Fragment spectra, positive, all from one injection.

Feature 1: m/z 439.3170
98.983=100%|100.988=11%|116.995=8%|118.998=5%|173.021=15% (C8H6NaO3+)|214.042=2%|439.318=29% (C27H44NaO3+ (precursor))
Call: Ion formula probably C27H44NaO3+. This ion alone may not settle the call. (p = 0.79). Eluted at 9.2 min.

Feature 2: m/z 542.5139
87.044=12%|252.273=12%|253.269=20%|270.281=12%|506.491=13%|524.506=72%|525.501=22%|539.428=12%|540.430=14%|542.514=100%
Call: Ion C33H68NO4+, likely [M+H]+ of C33H67NO4; structure open. Eluted at 9.2 min.

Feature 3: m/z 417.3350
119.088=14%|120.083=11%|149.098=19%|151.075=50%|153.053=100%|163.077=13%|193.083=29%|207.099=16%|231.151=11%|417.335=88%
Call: Ion formula probably C27H45O3+. A better scan would help confirm this. Eluted at 9.2 min.

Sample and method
Organism: Homo sapiens
Instrument: maXis
Study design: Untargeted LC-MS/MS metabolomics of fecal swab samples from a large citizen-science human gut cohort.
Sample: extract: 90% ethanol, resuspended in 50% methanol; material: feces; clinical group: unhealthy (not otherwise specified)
Dataset: AmericanGut3K dataset
